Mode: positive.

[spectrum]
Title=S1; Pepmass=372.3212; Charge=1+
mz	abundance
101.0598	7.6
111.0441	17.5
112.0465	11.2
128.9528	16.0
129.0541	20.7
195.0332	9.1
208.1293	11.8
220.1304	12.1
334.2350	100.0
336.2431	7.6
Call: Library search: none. No formula scored well. Fragments with one fitting formula: 111.0441 C6H7O2+, 101.0598 C5H9O2+. RT = 8.3 min

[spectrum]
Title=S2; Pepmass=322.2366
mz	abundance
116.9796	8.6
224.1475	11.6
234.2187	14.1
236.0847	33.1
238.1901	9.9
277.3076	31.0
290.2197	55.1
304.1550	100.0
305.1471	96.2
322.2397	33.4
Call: Tentative composition C19H32NO3+. Some main peaks are unassigned, so the spectrum may be mixed. RT = 10.7 min

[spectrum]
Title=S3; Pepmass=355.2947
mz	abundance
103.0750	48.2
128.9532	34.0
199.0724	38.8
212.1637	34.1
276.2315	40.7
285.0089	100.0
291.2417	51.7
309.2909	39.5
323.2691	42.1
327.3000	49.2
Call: Reads as siloxane background ion. Confidence 0.95. RT = 8.5 min

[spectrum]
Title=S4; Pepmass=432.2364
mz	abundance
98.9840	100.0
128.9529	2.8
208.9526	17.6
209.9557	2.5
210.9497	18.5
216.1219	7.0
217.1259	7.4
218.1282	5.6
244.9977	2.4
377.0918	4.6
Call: Tentative composition C24H34NO6+. This scan alone may not settle the call. Some main peaks are unassigned, so the spectrum may be mixed. RT = 8.3 min

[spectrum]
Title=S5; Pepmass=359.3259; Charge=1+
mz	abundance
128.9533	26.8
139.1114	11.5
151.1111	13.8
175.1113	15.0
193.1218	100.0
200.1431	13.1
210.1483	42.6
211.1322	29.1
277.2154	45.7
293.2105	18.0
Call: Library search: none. No formula scored well. Fragments with one fitting formula: 139.1114 C9H15O+. RT = 7.9 min

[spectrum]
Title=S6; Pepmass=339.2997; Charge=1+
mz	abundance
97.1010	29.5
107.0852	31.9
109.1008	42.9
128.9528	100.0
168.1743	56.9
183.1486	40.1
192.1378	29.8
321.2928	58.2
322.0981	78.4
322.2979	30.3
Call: Tentative composition C20H39N2O2+. This scan alone may not settle the call. RT = 8.6 min

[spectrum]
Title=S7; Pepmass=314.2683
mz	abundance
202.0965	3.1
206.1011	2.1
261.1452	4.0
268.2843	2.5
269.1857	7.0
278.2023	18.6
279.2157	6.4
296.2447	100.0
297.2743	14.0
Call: Tentative composition C18H36NO3+. Some main peaks are unassigned, so the spectrum may be mixed. RT = 10.0 min

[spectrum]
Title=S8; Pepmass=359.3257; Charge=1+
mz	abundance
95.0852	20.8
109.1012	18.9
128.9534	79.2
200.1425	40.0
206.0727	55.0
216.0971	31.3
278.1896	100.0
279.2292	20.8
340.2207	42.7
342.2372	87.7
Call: Composition C20H43N2O3+; not identified further. This scan alone may not settle the call. Some main peaks are unassigned, so the spectrum may be mixed. RT = 9.5 min

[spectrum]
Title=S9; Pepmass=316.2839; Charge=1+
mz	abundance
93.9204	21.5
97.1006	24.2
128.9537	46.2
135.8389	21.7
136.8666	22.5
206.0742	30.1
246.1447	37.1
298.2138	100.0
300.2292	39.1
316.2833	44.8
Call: Tentative composition C18H38NO3+. RT = 9.1 min

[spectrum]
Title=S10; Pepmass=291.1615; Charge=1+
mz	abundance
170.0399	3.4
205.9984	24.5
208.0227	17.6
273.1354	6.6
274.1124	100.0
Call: Tentative composition C17H24ClN2+. This scan alone may not settle the call. Some main peaks are unassigned, so the spectrum may be mixed. RT = 9.4 min

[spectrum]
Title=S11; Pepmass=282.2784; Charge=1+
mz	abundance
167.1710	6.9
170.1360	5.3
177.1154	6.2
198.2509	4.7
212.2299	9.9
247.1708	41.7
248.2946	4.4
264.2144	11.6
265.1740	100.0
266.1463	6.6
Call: Tentative composition C18H36NO+. Some main peaks are unassigned, so the spectrum may be mixed. RT = 10.2 min

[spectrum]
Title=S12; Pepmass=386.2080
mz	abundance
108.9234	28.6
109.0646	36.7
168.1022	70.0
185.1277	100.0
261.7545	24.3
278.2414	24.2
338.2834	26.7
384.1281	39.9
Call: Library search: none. No formula scored well. Fragments with one fitting formula: 168.1022 C9H14NO2+, 109.0646 C7H9O+. RT = 10.3 min

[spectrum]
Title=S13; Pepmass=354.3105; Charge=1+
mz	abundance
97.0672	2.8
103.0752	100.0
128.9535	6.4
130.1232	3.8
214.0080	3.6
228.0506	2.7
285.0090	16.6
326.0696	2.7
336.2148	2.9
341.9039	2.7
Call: Reads as siloxane background ion. This scan alone may not settle the call. Confidence 0.93. RT = 8.9 min

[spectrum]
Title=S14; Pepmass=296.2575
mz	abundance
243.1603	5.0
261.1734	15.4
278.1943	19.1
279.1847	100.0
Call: Tentative composition C18H34NO2+. Another ion of the same compound would help confirm this. Some main peaks are unassigned, so the spectrum may be mixed. RT = 10.5 min

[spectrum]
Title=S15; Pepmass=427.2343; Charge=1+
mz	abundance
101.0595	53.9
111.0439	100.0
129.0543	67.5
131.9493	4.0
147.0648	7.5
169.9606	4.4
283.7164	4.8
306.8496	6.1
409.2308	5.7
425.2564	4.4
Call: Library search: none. No formula scored well. Fragments with one fitting formula: 129.0543 C6H9O3+, 111.0439 C6H7O2+, 101.0595 C5H9O2+. RT = 10.2 min

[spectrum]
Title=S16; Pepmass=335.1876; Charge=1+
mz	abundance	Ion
179.0621	7.6	C11H12Cl+
196.1694	36.9	C12H22NO+
206.0730	18.4	C12H13ClN+
208.0885	11.0	C12H15ClN+
233.0838	7.7	C13H14ClN2+
234.1042	11.8	C14H17ClN+
252.1149	66.5	C14H19ClNO+ loss of C5H9N
317.1780	36.2	C19H26ClN2+ loss of H2O
318.1620	51.8	C19H25ClNO+ loss of NH3
335.1885	100.0	C19H28ClN2O+ precursor
Call: C19H28ClN2O+; most likely C19H27ClN2O as [M+H]+. No structure assigned. Confidence 0.88. RT = 9.8 min

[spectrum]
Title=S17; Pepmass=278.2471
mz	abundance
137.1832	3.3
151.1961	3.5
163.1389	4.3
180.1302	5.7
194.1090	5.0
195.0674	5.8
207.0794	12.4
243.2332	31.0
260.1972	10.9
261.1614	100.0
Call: Composition C18H32NO+; not identified further. This scan alone may not settle the call. Some main peaks are unassigned, so the spectrum may be mixed. RT = 8.1 min

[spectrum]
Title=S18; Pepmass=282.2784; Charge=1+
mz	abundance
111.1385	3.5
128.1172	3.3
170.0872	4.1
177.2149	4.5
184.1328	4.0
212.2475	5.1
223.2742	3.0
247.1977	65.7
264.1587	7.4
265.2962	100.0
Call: Composition C18H36NO+; not identified further. This scan alone may not settle the call. Some main peaks are unassigned, so the spectrum may be mixed. RT = 9.1 min

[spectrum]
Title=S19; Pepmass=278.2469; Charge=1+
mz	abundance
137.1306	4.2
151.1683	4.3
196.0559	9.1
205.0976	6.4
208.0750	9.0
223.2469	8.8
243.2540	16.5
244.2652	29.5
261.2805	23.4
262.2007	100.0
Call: Composition C18H32NO+; not identified further. This scan alone may not settle the call. Some main peaks are unassigned, so the spectrum may be mixed. RT = 9.2 min

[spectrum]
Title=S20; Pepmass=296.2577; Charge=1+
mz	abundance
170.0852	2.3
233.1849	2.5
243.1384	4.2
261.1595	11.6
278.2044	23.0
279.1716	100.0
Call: Composition C18H34NO2+; not identified further. This scan alone may not settle the call. Some main peaks are unassigned, so the spectrum may be mixed. RT = 9.4 min

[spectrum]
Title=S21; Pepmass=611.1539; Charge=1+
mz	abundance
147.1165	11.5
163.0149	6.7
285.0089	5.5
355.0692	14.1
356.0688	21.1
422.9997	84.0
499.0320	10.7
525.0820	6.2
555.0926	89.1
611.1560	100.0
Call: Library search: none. No formula scored well. Mass differences fit C4H8 to 555.0926. Fragments with one fitting formula: 147.1165 C11H15+. RT = 8.4 min

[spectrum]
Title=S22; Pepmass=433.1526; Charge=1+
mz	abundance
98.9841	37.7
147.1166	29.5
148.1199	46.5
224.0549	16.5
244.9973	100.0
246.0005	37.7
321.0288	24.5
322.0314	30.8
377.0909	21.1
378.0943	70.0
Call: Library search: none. No formula scored well. Mass differences fit C4H8 to 377.0909. Fragments with one fitting formula: 147.1166 C11H15+. RT = 9.5 min

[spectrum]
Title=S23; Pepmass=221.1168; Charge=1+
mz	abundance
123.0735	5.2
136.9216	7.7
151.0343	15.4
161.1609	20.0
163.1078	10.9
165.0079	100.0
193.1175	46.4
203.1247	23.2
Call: Composition C13H17O3+; not identified further. This scan alone may not settle the call. Some main peaks are unassigned, so the spectrum may be mixed. RT = 10.2 min

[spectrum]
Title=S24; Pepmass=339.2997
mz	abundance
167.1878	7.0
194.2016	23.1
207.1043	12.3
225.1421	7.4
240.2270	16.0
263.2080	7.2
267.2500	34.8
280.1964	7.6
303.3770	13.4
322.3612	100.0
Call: Tentative composition C20H39N2O2+. This scan alone may not settle the call. Some main peaks are unassigned, so the spectrum may be mixed. RT = 10.7 min

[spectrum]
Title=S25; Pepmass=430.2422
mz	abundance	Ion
98.9840	4.3
115.0386	2.7
123.1165	18.5	C9H15+
159.0646	3.1
176.0913	5.5	C7H14NO4+
216.1225	100.0	C10H18NO4+
242.1380	3.9
298.2003	2.9
430.2425	51.9	C21H36NO8+ precursor
Call: [M+H]+ of C21H35NO8; best candidate, uncertain: COC(=O)CCC(=O)OCCN1C(C)(C)CC(OC(=O)CCC(=O)OC)CC1(C)C. Likely class: Carboxylic acids and derivatives. Confidence 0.69. RT = 8.1 min.
Structure candidates for C21H35NO8 [M+H]+, most likely first: COC(=O)CCC(=O)OCCN1C(C)(C)CC(OC(=O)CCC(=O)OC)CC1(C)C (0.69); CC1(C)CC(OC(=O)CCCC(=O)O)CC(C)(C)N1CCOC(=O)CCCC(=O)O (in silico) (0.03); other (0.28)

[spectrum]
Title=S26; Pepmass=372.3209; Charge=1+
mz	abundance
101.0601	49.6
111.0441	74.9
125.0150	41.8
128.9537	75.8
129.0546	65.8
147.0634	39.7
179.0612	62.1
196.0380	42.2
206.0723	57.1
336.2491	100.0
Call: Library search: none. No formula scored well. Fragments with one fitting formula: 129.0546 C6H9O3+, 111.0441 C6H7O2+, 101.0601 C5H9O2+. RT = 9.4 min

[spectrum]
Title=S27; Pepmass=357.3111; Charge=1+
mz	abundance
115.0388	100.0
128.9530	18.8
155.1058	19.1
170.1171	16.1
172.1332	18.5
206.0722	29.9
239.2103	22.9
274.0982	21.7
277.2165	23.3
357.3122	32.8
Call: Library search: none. Candidate ion formulas, none certain: C20H41N2O3+, score 0.30. Fragments with one fitting formula: 172.1332 C9H18NO2+, 115.0388 C5H7O3+. RT = 7.9 min

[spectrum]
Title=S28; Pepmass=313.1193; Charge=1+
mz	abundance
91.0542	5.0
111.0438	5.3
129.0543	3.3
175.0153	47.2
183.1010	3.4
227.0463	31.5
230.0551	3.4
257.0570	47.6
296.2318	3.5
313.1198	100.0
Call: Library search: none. Candidate ion formulas, none certain: C15H22O5P+, score 0.48. Mass differences fit C4H8 to 257.0570. Fragments with one fitting formula: 129.0543 C6H9O3+, 111.0438 C6H7O2+, 91.0542 C7H7+. RT = 10.3 min

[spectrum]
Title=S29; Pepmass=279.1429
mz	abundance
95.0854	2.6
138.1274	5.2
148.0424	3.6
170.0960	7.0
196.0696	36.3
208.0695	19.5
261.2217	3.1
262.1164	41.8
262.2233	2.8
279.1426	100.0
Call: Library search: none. No formula scored well. Mass differences fit NH3 to 262.1164. Fragments with one fitting formula: 138.1274 C9H16N+, 95.0854 C7H11+. RT = 8.1 min

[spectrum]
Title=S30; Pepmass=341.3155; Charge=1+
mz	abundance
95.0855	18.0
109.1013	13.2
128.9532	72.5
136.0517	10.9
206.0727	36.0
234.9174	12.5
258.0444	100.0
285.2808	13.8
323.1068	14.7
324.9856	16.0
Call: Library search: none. No formula scored well. Fragments with one fitting formula: 109.1013 C8H13+, 95.0855 C7H11+. RT = 9.0 min

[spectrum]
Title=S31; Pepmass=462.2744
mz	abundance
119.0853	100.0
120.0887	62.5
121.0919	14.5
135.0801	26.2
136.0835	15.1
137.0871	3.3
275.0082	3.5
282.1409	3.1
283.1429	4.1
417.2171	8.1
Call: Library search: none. Candidate ion formulas, none certain: C28H36N3O3+, score 0.14. Fragments with one fitting formula: 135.0801 C9H11O+, 119.0853 C9H11+. RT = 8.8 min

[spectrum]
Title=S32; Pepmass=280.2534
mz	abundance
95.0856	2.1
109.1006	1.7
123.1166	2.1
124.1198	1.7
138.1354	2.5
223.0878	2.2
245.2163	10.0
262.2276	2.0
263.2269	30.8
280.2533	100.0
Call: Tentative composition C18H32NO+. The selected precursor is its M+2 isotope peak. RT = 10.4 min

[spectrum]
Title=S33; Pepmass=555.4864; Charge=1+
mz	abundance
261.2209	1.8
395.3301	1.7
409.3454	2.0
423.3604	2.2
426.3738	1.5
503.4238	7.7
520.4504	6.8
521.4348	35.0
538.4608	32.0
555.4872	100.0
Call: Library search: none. Candidate ion formulas, none certain: C36H63N2O2+, score 0.86. If C36H63N2O2+: main product ions: 538.4608 C36H60NO2+, 520.4504 C36H58NO+, 426.3738 C29H48NO+, 423.3604 C30H47O+, 409.3454 C29H45O+, 395.3301 C28H43O+, 261.2209 C18H29O+. Mass differences fit NH3 to 538.4608, H2O + NH3 to 520.4504. RT = 10.5 min

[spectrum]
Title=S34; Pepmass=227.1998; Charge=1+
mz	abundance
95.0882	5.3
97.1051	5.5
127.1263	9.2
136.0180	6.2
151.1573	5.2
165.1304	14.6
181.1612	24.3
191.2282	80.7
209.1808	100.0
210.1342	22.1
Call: Composition C14H27O2+; not identified further. This scan alone may not settle the call. Some main peaks are unassigned, so the spectrum may be mixed. RT = 9.0 min

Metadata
Source: Mus musculus
MS platform: LTQ Orbitrap Velos
Study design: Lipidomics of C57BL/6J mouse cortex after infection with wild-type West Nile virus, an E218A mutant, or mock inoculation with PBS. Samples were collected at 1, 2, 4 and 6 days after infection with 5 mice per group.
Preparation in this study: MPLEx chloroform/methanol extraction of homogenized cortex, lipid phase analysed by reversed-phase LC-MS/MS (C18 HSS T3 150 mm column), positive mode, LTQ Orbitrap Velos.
Extract: MPLEx chloroform/methanol, lipid phase
Treatment: wild-type West Nile virus
Strain: C57BL/6J
Time: 1 days
Material: brain cortex
Method: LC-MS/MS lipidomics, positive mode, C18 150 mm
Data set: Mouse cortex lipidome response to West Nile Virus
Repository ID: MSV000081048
